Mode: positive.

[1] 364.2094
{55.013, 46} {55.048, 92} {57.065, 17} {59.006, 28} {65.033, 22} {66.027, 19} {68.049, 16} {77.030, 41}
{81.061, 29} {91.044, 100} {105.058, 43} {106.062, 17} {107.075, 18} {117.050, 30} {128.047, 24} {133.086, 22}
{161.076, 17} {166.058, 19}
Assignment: Small ions: 68.049 C4H6N+. It comes off at 87 s.

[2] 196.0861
{51.023, 22}(C4H3+) {62.013, 14} {63.021, 22}(C5H3+) {65.037, 77}(C5H5+) {67.053, 11} {77.038, 46}(C6H5+) {88.030, 14} {89.038, 100}(C7H5+)
{90.039, 17} {91.054, 37}(C7H7+) {100.030, 12} {101.037, 17}(C8H5+) {113.037, 80}(C9H5+) {115.054, 78}(C9H7+) {117.062, 11} {127.050, 20}
{139.037, 17} {151.039, 16}
Assignment: Best ion formula, uncertain: C12H10N3+. Estimated probability 0.56. It comes off at 89 s.

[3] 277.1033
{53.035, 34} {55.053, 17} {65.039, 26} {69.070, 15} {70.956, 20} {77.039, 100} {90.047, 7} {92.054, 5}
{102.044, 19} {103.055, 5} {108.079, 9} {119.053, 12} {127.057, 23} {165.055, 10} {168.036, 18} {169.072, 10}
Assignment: Small ions: 77.039 C6H5+, 69.070 C5H9+, 65.039 C5H5+, 55.053 C4H7+. It comes off at 90 s.

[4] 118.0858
{50.014, 90} {51.022, 100}(C4H3+) {53.940, 17} {58.065, 23}(C3H8N+) {61.007, 20} {63.022, 13} {65.038, 31}(C5H5+) {89.042, 8}
{90.906, 15}
Assignment: Best ion formula, uncertain: C5H12NO2+. Estimated probability 0.67. It comes off at 90 s.

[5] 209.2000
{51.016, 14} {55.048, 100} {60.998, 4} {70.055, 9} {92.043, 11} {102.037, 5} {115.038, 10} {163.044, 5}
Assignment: The ion is C13H25N2+. This scan alone may not settle the call. Much of the strong signal is not assigned to this ion. It comes off at 91 s.

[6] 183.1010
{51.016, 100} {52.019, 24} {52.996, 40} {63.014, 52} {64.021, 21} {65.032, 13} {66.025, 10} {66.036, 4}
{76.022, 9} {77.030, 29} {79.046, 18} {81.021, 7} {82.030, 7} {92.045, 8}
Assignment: The ion is C10H15O3+. This scan alone may not settle the call. Much of the strong signal is not assigned to this ion. It comes off at 93 s.

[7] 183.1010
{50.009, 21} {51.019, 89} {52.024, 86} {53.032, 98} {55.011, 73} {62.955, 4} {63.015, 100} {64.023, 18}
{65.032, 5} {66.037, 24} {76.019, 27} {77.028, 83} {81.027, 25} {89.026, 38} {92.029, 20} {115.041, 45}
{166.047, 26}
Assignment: The ion is C10H15O3+. This scan alone may not settle the call. Much of the strong signal is not assigned to this ion. It comes off at 95 s.

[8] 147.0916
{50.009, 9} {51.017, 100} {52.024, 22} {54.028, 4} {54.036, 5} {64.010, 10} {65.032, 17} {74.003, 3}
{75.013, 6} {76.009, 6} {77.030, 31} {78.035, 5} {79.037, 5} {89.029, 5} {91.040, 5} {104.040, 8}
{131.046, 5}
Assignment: Best ion formula, uncertain: C9H11N2+. Much of the strong signal is not assigned to this ion. It comes off at 95 s.

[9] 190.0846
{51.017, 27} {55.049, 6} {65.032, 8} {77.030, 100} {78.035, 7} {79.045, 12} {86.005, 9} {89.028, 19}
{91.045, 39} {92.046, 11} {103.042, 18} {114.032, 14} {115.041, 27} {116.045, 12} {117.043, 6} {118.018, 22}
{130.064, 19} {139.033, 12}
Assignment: Best ion formula, uncertain: C11H12NO2+. This scan alone may not settle the call. Much of the strong signal is not assigned to this ion. It comes off at 96 s.

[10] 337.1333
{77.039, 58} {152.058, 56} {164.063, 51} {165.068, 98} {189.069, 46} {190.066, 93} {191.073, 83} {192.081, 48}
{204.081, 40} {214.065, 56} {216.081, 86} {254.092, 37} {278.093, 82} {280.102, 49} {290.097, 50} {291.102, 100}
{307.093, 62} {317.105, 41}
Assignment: Small ions: 77.039 C6H5+. It comes off at 98 s.

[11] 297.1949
{51.024, 13}(C4H3+) {53.040, 13} {65.037, 23}(C5H5+) {68.014, 17}(C3H2NO+) {77.037, 42}(C6H5+) {80.048, 20}(C5H6N+) {91.053, 53}(C7H7+) {93.056, 34}
{107.058, 15} {108.047, 15} {115.053, 15}(C9H7+) {130.065, 15}(C9H8N+) {134.059, 13}(C8H8NO+) {151.052, 21} {167.072, 100} {168.077, 22}
{178.068, 16} {179.075, 14}
Assignment: C19H25N2O+; most likely C19H24N2O as [M+H]+. No structure assigned. Estimated probability 0.90. It comes off at 99 s.

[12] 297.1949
{51.023, 37}(C4H3+) {77.039, 52}(C6H5+) {79.037, 33} {80.048, 64}(C5H6N+) {82.064, 33}(C5H8N+) {90.031, 44} {91.053, 63}(C7H7+) {93.055, 30}
{102.031, 23} {107.060, 32}(C6H7N2+) {127.055, 26}(C10H7+) {139.054, 34}(C11H7+) {150.046, 24} {151.054, 32}(C12H7+) {167.073, 100} {168.074, 31}
{177.049, 25} {182.083, 26}
Assignment: Best ion formula, uncertain: C19H25N2O+. Estimated probability 0.66. It comes off at 100 s.
Structure candidates for C19H24N2O [M+H]+, most likely first: Cinchotine, CCC1CN2CCC1CC2C(O)c1ccnc2ccccc12: 0.46; other: 0.54

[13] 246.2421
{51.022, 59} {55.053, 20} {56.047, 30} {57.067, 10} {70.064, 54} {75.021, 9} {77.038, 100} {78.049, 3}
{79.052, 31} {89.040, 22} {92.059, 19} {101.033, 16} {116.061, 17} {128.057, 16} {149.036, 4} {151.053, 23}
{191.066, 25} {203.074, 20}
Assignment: The ion is C14H32NO2+. This scan alone may not settle the call. It comes off at 100 s.

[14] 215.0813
{50.014, 4} {51.023, 100}(C4H3+) {52.015, 4} {53.038, 29}(C4H5+) {55.028, 9}(C2H3N2+) {63.023, 16}(C5H3+) {65.038, 15}(C5H5+) {76.018, 7}
{77.038, 44}(C6H5+) {78.033, 29}(C5H4N+) {79.034, 5} {87.022, 5} {88.015, 8} {89.022, 4} {102.033, 6}(C7H4N+) {104.051, 5}
{105.041, 5} {178.806, 6}
Assignment: Best ion formula, uncertain: C12H11N2O2+. Estimated probability 0.51. It comes off at 101 s.

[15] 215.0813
{50.014, 9} {51.023, 100}(C4H3+) {52.027, 9} {53.037, 24}(C4H5+) {62.013, 12} {63.022, 21}(C5H3+) {64.027, 5} {65.038, 8}(C5H5+)
{76.021, 6} {77.039, 89}(C6H5+) {78.033, 15}(C5H4N+) {89.034, 7}(C2H5N2O2+) {90.039, 5} {102.031, 4} {104.048, 13}(C7H6N+) {105.052, 7}
{116.032, 10} {145.082, 7}
Assignment: Best ion formula, uncertain: C12H11N2O2+. Estimated probability 0.51. It comes off at 102 s.

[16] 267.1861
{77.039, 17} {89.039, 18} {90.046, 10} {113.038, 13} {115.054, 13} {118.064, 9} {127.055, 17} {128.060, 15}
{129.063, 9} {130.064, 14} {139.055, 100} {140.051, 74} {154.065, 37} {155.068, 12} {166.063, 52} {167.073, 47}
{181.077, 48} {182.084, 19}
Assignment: Likely calcium adduct ion: CaC14H29NO+. Estimated probability 0.55. It comes off at 102 s.

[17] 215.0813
{51.022, 100}(C4H3+) {53.038, 32}(C4H5+) {63.023, 12}(C5H3+) {64.019, 4} {65.022, 4} {65.039, 9}(C5H5+) {75.012, 4} {77.038, 50}(C6H5+)
{78.036, 15} {89.037, 4} {102.031, 8} {105.040, 6} {116.035, 3}
Assignment: Best ion formula, uncertain: C12H11N2O2+. Estimated probability 0.51. It comes off at 102 s.

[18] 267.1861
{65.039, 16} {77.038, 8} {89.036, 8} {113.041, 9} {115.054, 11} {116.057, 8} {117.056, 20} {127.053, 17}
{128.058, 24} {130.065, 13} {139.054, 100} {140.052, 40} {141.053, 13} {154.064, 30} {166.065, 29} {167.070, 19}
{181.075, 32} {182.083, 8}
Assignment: Likely calcium adduct ion: CaC14H29NO+. Estimated probability 0.55. It comes off at 103 s.

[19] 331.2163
{91.054, 13}(C7H7+) {115.054, 15}(C9H7+) {130.064, 10}(C9H8N+) {142.065, 10}(C10H8N+) {143.072, 19} {156.079, 21}(C11H10N+) {157.086, 43} {158.095, 100}(C11H12N+)
{170.095, 21}(C12H12N+) {171.103, 37} {184.110, 17}(C13H14N+) {242.089, 10} {258.125, 20}(C19H16N+) {284.133, 15} {285.138, 57} {286.140, 14}
{299.151, 73} {300.156, 15}
Assignment: Tentatively CN1C(=CC2=[N+](C)c3ccccc3C2(C)C)C(C)(C)c2ccccc21 (C23H27N2, [M]+). Estimated probability 0.59. It comes off at 103 s.
Structure candidates for C23H27N2 [M]+, most likely first: CN1C(=CC2=[N+](C)c3ccccc3C2(C)C)C(C)(C)c2ccccc21: 0.59; other: 0.41

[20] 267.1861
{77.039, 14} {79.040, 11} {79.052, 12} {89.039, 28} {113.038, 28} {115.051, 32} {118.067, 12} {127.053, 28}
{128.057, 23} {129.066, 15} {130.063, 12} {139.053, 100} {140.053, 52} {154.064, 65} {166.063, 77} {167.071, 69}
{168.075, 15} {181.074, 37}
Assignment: Likely calcium adduct ion: CaC14H29NO+. Estimated probability 0.55. It comes off at 103 s.

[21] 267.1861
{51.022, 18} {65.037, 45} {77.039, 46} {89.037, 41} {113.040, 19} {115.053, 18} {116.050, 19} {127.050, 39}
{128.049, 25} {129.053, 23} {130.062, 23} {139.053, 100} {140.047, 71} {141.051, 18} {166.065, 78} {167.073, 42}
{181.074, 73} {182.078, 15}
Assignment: Likely calcium adduct ion: CaC14H29NO+. Estimated probability 0.55. It comes off at 103 s.

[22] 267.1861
{63.023, 27}(C5H3+) {65.038, 27}(C5H5+) {66.046, 24} {77.039, 54}(C6H5+) {80.050, 35}(C5H6N+) {89.039, 23}(C7H5+) {91.055, 47}(C7H7+) {107.059, 35}(C6H7N2+)
{117.055, 25} {118.065, 73}(C8H8N+) {130.063, 36}(C9H8N+) {139.054, 100}(C11H7+) {140.050, 62}(C10H6N+) {154.067, 36} {166.065, 36}(C12H8N+) {167.070, 65}
{168.081, 53}(C12H10N+) {181.075, 33}(C12H9N2+)
Assignment: The ion is C18H23N2+. This scan alone may not settle the call. Estimated probability 0.95. It comes off at 106 s.

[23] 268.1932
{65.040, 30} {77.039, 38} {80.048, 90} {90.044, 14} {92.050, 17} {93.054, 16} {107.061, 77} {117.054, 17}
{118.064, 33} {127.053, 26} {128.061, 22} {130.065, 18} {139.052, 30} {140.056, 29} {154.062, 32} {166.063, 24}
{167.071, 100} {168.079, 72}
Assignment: Small ions: 93.054 C3H9O3+, 77.039 C6H5+, 65.040 C5H5+. It comes off at 106 s.

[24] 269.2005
{53.039, 20}(C4H5+) {65.038, 11}(C5H5+) {77.037, 7}(C6H5+ phenyl) {80.049, 80}(C5H6N+) {81.056, 6} {90.030, 6} {92.050, 6}(C6H6N+) {93.058, 17}
{107.061, 100}(C6H7N2+) {108.064, 11} {115.052, 6} {117.057, 9} {118.050, 6} {139.053, 10}(C11H7+) {166.063, 26} {167.073, 13}
{182.084, 11} {183.091, 6}(C12H11N2+)
Assignment: Likely 6PPD, CC(C)CC(C)Nc1ccc(Nc2ccccc2)cc1 (C18H24N2, [M+H]+). Likely class: Organonitrogen compounds. Estimated probability 0.88. It comes off at 108 s.
Structure candidates for C18H24N2 [M+H]+, most likely first: 6PPD, CC(C)CC(C)Nc1ccc(Nc2ccccc2)cc1: 0.88; 4-N-hexan-2-yl-1-N-phenylbenzene-1,4-diamine, CCCCC(C)Nc1ccc(Nc2ccccc2)cc1: 0.04; other: 0.08

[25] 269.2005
{51.023, 10}(C4H3+) {65.037, 24}(C5H5+) {66.045, 28} {77.038, 16}(C6H5+ phenyl) {80.049, 100}(C5H6N+) {81.056, 12} {92.047, 18} {93.057, 39}
{107.059, 91}(C6H7N2+) {117.054, 19} {118.051, 10} {119.065, 14} {130.066, 12}(C9H8N+) {140.051, 10} {167.067, 22} {168.075, 46}
{169.085, 17} {181.074, 10}
Assignment: Likely 6PPD, CC(C)CC(C)Nc1ccc(Nc2ccccc2)cc1 (C18H24N2, [M+H]+). Estimated probability 0.86. It comes off at 110 s.
Structure candidates for C18H24N2 [M+H]+, most likely first: 6PPD, CC(C)CC(C)Nc1ccc(Nc2ccccc2)cc1: 0.86; 4-N-hexan-2-yl-1-N-phenylbenzene-1,4-diamine, CCCCC(C)Nc1ccc(Nc2ccccc2)cc1: 0.04; other: 0.10

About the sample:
Organism or sample type: Antarctic bacteria
Mass spectrometer: Agilent QTOF
Medium: CGA
Treatment: lipopolysaccharide (LPS)
Data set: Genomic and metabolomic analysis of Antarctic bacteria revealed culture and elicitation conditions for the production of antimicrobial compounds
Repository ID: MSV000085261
